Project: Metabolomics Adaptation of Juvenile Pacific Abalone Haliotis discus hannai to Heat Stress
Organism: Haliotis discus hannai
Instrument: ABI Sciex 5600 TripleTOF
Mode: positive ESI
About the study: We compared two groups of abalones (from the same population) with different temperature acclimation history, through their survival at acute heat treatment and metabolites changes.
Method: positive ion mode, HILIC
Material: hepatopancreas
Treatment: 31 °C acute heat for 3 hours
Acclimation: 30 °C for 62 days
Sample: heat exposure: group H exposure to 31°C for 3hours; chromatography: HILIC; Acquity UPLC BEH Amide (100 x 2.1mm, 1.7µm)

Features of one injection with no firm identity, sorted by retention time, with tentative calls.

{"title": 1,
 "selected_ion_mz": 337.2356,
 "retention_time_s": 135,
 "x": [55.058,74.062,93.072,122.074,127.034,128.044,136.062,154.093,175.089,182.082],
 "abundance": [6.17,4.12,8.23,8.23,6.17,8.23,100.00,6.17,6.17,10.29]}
The ion is C20H33O4+. This ion alone may not settle the call. Some main peaks are unassigned, so the spectrum may be mixed.

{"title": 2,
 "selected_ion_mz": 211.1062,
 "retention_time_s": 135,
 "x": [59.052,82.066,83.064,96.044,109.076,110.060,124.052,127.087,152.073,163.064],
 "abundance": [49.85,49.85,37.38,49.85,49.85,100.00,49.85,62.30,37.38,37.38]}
Ion formula probably C10H15N2O3+.
Annotated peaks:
  152.073 = C8H10NO2+ loss of C2H5NO
  127.087 = C6H11N2O+ loss of C4H4O2
  110.060 = C6H8NO+ loss of C4H7NO2
  109.076 = C6H9N2+ loss of C4H6O3
  96.044 = C5H6NO+ loss of C5H9NO2
  82.066 = C5H8N+ loss of C5H7NO3

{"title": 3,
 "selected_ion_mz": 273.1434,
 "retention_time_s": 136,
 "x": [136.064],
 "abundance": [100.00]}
Ranked ion formulas (unconfirmed): C12H21N2O5+ (score 0.50, explains 73%). If right, neutral C12H20N2O5, [M+H]+.

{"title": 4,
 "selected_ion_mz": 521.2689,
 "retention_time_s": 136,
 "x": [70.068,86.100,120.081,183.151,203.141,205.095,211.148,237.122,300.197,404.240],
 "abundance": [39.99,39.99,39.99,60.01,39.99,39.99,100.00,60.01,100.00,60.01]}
Not annotated.

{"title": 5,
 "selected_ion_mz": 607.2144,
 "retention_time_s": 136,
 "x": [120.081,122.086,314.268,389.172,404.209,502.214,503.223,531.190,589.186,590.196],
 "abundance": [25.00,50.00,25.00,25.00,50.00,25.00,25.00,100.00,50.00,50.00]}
Neutral losses: NH3 to 590.196.

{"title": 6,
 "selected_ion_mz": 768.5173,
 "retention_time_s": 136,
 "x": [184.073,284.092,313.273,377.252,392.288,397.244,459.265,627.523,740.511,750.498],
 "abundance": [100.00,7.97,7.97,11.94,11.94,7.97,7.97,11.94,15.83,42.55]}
Ion formula probably C42H75NO9P+.
Annotated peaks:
  377.252 = C26H33O2+
  184.073 = C5H15NO4P+

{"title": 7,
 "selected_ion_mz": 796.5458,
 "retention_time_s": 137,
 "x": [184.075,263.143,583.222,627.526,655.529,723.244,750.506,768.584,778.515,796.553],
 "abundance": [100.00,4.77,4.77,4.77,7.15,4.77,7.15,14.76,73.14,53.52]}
Ion formula probably C44H79NO9P+.
Annotated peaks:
  796.553 = precursor
  750.506 = C42H73NO8P+ loss of C2H6O
  184.075 = C5H15NO4P+

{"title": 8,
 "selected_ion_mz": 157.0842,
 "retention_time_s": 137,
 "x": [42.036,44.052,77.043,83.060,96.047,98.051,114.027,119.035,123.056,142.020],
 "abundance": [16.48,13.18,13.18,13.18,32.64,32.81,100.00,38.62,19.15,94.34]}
No confident match or formula.

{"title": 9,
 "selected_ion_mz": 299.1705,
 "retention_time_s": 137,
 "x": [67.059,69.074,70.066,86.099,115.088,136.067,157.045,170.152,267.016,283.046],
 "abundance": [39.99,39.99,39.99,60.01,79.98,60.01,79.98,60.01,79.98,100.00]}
Small ions: 115.088 C5H11N2O+, 86.099 C5H12N+, 70.066 C4H8N+. Commonly read as 86.099 (leucine or isoleucine immonium), 70.066 (proline immonium), though other structures fit.

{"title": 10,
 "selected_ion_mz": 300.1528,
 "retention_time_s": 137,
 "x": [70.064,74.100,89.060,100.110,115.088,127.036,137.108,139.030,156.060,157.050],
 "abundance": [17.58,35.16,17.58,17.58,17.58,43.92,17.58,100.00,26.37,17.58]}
Small ions: 115.088 C5H11N2O+, 89.060 C4H9O2+, 70.064 C4H8N+. Commonly read as 89.060 (polyethylene glycol unit), 70.064 (proline immonium), though other structures fit.

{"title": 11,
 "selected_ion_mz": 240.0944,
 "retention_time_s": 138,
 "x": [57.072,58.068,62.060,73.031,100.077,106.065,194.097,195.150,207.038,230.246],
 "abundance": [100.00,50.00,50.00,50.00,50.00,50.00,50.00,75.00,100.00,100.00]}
The ion is C8H15N3NaO4+. This ion alone may not settle the call. Some main peaks are unassigned, so the spectrum may be mixed.

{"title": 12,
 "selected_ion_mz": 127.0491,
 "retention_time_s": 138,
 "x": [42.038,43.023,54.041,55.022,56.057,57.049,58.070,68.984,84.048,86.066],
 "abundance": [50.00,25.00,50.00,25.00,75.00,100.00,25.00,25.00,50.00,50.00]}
Ion formula probably C5H7N2O2+. Some main peaks are unassigned, so the spectrum may be mixed.

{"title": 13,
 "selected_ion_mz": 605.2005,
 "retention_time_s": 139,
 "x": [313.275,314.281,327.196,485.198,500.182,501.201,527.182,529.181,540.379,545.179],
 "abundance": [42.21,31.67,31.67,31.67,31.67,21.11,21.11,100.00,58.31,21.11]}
No annotation.

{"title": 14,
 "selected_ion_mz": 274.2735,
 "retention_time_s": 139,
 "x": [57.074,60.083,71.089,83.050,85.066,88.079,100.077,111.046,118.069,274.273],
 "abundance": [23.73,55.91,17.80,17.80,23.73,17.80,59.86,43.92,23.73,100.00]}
No confident match or formula.

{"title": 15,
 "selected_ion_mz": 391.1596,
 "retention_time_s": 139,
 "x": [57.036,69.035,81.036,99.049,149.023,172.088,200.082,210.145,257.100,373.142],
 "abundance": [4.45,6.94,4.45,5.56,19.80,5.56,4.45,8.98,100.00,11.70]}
Small ions: 69.035 C4H5O+. Ranked ion formulas (unconfirmed): C18H23N4O6+ (score 0.11, explains 69%).

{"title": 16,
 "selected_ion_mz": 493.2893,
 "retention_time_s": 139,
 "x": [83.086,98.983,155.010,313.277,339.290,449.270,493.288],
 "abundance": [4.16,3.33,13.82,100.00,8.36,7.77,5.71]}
Ranked ion formulas (unconfirmed): C26H41N2O7+ (score 0.46, explains 78%). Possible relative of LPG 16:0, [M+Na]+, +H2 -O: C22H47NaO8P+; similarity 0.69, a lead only.

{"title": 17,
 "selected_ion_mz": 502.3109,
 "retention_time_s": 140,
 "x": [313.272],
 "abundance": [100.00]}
The ion is C22H49NO9P+. This ion alone may not settle the call.

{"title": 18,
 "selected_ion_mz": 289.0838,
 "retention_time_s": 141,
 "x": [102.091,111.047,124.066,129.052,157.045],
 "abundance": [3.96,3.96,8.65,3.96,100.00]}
Likely formula C11H16N2O5S ([M+H]+, ion C11H17N2O5S+).
Structure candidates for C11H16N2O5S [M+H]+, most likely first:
  CCc1cn(C2OC(CO)C(O)C2O)c(=O)[nH]c1=S (0.20)
  CCc1cn(C2OC(CO)C(O)C2O)c(=S)[nH]c1=O (0.17)
  CSc1nc(=O)c(C)cn1C1OC(CO)C(O)C1O (0.04)
  CSc1nc(=O)n(C2OC(CO)C(O)C2O)cc1C (0.04)
  none of these (0.55)
Annotated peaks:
  157.045 = C6H9N2OS+ loss of C5H8O4

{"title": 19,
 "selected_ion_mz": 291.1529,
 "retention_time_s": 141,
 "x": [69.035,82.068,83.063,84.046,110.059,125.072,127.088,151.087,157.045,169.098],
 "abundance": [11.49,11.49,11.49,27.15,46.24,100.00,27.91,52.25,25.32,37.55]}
Small ions: 84.046 C4H6NO+, 69.035 C4H5O+. Commonly read as 84.046 (glutamate or glutamine fragment), though other structures fit.

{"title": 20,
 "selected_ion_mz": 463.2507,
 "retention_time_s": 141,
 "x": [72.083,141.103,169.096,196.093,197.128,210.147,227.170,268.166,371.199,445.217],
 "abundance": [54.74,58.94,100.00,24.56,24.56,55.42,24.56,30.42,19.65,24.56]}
Small ions: 72.083 C4H10N+.

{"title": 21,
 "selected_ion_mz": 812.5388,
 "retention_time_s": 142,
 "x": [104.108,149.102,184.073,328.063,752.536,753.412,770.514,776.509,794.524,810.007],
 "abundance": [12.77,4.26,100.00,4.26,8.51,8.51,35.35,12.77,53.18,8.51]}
Tentatively the lipid PC 36:5;O2 (C44H78NO10P, [M+H]+).
Annotated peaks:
  184.073 = C5H15NO4P+
  104.108 = C5H14NO+

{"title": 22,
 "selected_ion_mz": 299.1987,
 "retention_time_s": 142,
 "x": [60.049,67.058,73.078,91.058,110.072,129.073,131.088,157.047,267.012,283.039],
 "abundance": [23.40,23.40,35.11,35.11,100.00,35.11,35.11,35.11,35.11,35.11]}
Ion formula probably C20H27O2+. Some main peaks are unassigned, so the spectrum may be mixed.

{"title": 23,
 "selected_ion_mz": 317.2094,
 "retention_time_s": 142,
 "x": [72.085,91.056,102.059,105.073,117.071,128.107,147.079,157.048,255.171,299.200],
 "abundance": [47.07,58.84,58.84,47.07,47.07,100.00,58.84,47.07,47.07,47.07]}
Ion formula probably C20H29O3+. Some main peaks are unassigned, so the spectrum may be mixed.

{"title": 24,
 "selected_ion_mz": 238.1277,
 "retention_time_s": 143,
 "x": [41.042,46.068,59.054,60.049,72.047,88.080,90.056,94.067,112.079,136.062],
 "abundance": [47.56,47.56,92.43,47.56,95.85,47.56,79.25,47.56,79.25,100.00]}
Small ions: 94.067 C6H8N+, 90.056 C3H8NO2+.

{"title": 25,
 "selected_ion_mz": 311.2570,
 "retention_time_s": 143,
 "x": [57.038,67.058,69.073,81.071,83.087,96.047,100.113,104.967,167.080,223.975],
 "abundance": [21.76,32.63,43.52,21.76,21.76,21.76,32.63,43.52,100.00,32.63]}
Ion formula probably C19H35O3+. A better scan would help confirm this. Some main peaks are unassigned, so the spectrum may be mixed.

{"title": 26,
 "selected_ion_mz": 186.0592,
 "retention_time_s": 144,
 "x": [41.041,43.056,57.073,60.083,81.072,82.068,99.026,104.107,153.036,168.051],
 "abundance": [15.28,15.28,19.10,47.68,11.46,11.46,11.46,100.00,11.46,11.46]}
Ion formula probably C5H14NO4S+. What was isolated is the M+2 isotope of that ion. The spectrum may be mixed.

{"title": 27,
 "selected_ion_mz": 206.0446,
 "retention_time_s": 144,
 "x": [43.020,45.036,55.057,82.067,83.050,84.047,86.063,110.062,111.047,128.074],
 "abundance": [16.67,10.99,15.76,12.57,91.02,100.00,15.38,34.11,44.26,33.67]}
The ion is C5H13NNaO4S+. This ion alone may not settle the call. Some main peaks are unassigned, so the spectrum may be mixed.

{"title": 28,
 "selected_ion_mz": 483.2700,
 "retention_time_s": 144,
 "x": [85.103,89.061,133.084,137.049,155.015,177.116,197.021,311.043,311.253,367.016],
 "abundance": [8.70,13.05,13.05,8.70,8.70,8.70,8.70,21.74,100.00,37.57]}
Small ions: 89.061 C4H9O2+, 85.103 C6H13+.

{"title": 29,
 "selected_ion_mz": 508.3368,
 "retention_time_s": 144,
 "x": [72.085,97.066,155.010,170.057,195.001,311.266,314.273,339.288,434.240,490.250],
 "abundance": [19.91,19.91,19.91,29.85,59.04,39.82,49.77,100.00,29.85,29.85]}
Ion formula probably C25H51NO7P+.

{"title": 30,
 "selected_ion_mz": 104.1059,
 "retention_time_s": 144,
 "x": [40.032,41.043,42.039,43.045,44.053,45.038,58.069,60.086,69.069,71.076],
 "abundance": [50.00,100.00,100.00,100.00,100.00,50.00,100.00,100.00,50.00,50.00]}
The ion is C5H14NO+. Possibly formed in the source. Some main peaks are unassigned, so the spectrum may be mixed.
